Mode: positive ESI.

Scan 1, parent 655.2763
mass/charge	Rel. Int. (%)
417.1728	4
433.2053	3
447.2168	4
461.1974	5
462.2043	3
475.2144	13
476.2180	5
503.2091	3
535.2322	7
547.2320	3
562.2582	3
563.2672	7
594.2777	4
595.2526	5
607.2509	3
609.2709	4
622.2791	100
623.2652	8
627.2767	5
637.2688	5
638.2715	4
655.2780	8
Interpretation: Losses from the precursor: C6H12O6 to 475.2144. Best ion formula, uncertain: C36H39N4O8+. Collision energy 27.5.

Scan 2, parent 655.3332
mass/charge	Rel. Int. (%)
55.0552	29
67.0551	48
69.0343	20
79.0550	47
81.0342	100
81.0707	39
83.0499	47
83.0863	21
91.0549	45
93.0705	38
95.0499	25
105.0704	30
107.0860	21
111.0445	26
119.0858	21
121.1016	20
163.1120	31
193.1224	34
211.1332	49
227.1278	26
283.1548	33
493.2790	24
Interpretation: Best ion formula, uncertain: C33H51O13+. Collision energy 27.5.

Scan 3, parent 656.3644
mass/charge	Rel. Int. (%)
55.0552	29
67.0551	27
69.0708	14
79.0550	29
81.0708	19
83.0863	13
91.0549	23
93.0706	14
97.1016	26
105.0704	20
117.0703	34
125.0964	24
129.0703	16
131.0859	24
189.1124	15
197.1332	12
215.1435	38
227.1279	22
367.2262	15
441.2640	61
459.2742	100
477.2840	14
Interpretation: Ion C33H54NO12+, likely [M+NH4]+ of C33H50O12; structure open. Collision energy 27.5.

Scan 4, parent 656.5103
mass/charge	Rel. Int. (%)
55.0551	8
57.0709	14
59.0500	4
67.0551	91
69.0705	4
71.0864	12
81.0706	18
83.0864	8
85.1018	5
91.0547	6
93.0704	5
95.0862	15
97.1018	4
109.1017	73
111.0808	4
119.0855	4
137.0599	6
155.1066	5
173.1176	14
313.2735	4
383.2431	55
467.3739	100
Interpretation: Ion C37H70NO8+, likely [M+NH4]+ of C37H66O8; structure open. Class: Glycerolipids. Collision energy 27.5.

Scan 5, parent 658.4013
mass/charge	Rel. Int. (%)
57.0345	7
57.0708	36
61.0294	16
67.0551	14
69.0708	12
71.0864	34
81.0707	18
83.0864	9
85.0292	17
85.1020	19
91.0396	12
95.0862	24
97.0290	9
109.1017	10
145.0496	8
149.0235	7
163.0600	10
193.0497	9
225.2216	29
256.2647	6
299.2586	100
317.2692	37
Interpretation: Best ion formula, uncertain: C30H60NO14+. Collision energy 27.5.

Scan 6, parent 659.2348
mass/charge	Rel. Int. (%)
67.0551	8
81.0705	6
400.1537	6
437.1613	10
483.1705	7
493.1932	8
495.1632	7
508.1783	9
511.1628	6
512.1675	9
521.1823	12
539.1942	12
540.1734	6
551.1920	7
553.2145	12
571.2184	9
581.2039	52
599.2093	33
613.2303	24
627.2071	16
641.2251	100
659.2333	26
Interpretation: Losses from the precursor: H2O to 641.2251, CH2O2 to 613.2303. [M+H]+ of C34H34N4O10, probably Cc1c(CCC(=O)O)c2cc3[nH]c(cc4nc(cc5nc(cc1[nH]2)C(=O)C5(C)CC(=O)O)C(=O)C4(C)CC(=O)O)c(C)c3CCC(=O)O. Class: Tetrapyrroles and derivatives. Collision energy 27.5.
Chance of each structure for C34H34N4O10 [M+H]+: 71% Cc1c(CCC(=O)O)c2cc3[nH]c(cc4nc(cc5nc(cc1[nH]2)C(=O)C5(C)CC(=O)O)C(=O)C4(C)CC(=O)O)c(C)c3CCC(=O)O; 29% none of these

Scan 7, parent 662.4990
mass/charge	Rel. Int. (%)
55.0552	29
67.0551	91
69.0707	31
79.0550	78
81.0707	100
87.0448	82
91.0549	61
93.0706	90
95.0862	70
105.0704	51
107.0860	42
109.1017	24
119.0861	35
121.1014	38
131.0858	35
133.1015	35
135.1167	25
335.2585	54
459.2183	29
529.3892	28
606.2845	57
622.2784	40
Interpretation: Best ion formula, uncertain: C39H68NO7+. Collision energy 27.5.

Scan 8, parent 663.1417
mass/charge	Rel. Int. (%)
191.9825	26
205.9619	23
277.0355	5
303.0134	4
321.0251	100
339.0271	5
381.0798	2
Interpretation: Candidate ion formulas, none certain: C23H33N2NaO17P+ (score 0.13, explains 100%). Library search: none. Collision energy 27.5.

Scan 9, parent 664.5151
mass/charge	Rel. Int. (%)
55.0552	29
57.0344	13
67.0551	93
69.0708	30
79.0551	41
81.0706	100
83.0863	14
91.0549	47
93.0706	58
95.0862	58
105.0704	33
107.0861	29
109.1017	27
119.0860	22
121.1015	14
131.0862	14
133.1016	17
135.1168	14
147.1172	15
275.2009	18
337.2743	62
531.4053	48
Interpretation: Best ion formula, uncertain: C39H70NO7+. Collision energy 27.5.

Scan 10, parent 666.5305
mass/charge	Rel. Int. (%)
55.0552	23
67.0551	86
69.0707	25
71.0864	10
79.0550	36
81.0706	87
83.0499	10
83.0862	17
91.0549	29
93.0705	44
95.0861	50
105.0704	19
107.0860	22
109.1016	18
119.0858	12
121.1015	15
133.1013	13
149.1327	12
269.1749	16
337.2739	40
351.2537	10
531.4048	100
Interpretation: Small ions: 133.1013 C10H13+, 121.1015 C9H13+, 109.1016 C8H13+, 107.0860 C8H11+, 105.0704 C8H9+, 95.0861 C7H11+, 93.0705 C7H9+, 91.0549 C7H7+. No confident formula. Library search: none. Collision energy 27.5.

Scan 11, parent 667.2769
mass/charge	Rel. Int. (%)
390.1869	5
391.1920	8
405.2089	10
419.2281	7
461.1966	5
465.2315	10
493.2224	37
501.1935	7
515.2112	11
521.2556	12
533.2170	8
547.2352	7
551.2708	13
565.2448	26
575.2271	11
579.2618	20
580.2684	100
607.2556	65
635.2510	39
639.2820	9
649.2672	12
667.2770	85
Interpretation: Losses from the precursor: H2O to 649.2672, CH4O to 635.2510, C2H4O2 to 607.2556. Ion C37H39N4O8+, likely [M+H]+ of C37H38N4O8; structure open. Class: Tetrapyrroles and derivatives. Collision energy 27.5.

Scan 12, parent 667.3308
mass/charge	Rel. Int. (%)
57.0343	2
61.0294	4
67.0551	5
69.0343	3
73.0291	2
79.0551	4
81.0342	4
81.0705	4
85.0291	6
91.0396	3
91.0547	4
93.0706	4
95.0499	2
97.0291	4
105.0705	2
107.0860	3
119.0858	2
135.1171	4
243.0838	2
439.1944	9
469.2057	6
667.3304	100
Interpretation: Best ion formula, uncertain: C32H52NaO13+. Collision energy 27.5.

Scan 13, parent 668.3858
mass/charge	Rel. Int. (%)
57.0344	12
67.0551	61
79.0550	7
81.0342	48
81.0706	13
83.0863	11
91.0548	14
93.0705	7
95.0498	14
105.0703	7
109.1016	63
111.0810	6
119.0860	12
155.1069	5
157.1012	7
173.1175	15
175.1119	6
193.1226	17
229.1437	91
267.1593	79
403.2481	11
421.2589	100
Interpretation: Ion C31H58NO14+, likely [M+NH4]+ of C31H54O14; structure open. Collision energy 27.5.

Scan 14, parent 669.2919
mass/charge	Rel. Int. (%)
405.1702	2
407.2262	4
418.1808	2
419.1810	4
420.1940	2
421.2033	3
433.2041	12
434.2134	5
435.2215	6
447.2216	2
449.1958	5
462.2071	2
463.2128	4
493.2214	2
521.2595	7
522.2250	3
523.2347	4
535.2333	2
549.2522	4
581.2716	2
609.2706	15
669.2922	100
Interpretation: Losses from the precursor: C2H4O2 to 609.2706, C6H10O4 to 523.2347. Ion C37H41N4O8+, likely [M+H]+ of C37H40N4O8; structure open. Collision energy 27.5.

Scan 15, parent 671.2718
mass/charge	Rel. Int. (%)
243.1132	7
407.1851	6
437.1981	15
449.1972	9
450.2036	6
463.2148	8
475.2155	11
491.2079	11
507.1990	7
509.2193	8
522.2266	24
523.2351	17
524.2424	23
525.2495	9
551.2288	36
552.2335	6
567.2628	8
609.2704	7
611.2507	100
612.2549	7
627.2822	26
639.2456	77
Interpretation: Losses from the precursor: CH4O to 639.2456, CO2 to 627.2822, C2H4O2 to 611.2507, C6H12O6 to 491.2079. Best ion formula, uncertain: C36H39N4O9+. Collision energy 27.5.

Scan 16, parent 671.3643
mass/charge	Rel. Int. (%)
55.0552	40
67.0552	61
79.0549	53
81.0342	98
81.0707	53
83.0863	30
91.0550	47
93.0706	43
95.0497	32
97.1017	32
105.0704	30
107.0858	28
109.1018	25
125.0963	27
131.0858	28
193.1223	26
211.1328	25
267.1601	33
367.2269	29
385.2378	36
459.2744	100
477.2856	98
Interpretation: Ion C34H55O13+, likely [M+H]+ of C34H54O13; structure open. Collision energy 27.5.

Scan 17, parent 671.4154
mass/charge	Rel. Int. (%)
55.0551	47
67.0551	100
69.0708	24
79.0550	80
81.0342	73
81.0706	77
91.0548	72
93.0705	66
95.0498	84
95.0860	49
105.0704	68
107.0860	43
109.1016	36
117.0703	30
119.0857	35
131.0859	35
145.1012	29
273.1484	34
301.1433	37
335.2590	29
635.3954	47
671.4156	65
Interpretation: Losses from the precursor: 2 H2O to 635.3954. Small ions: 131.0859 C10H11+, 109.1016 C8H13+, 107.0860 C8H11+, 105.0704 C8H9+, 95.0860 C7H11+, 95.0498 C6H7O+, 93.0705 C7H9+, 91.0548 C7H7+. No confident formula. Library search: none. Collision energy 27.5.

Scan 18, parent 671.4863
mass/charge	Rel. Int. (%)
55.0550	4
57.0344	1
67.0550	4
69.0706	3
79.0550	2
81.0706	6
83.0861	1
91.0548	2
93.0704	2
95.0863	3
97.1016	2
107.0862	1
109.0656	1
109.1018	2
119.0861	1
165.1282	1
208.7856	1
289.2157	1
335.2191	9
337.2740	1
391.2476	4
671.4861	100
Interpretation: Best ion formula, uncertain: C39H68NaO7+. Collision energy 27.5.

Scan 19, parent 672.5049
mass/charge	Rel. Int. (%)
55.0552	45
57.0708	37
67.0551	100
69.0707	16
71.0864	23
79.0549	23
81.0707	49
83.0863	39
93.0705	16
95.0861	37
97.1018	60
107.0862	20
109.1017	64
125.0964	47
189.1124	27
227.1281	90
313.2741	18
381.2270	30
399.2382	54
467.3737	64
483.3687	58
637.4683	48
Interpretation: Losses from the precursor: H2O + NH3 to 637.4683. Best ion formula, uncertain: C37H70NO9+. Collision energy 27.5.

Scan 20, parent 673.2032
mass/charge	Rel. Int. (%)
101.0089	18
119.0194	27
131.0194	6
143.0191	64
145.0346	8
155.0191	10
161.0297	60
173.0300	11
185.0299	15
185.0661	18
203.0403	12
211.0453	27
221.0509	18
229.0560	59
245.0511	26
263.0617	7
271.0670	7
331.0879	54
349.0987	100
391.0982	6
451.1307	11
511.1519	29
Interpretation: Losses from the precursor: C6H10O5 to 511.1519, C12H20O10 to 349.0987. No confident formula. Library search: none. Collision energy 27.5.

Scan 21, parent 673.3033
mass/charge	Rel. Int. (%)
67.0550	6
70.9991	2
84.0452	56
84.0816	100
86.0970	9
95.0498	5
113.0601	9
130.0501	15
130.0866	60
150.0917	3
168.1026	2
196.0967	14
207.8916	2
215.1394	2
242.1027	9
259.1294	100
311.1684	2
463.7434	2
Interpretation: Small ions: 130.0866 C6H12NO2+, 130.0501 C5H8NO3+, 113.0601 C6H9O2+, 86.0970 C5H12N+. No confident formula. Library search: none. Collision energy 27.5.

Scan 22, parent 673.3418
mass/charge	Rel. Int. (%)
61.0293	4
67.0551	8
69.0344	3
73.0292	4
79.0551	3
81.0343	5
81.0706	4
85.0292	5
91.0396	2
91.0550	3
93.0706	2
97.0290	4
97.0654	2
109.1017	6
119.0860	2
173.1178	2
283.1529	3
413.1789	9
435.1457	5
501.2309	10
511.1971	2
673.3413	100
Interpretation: Ion C31H54NaO14+, likely [M+Na]+ of C31H54O14; structure open. Collision energy 27.5.

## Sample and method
Organism listed for the study: Juncus setchuensis
Instrument: Q Exactive
Study: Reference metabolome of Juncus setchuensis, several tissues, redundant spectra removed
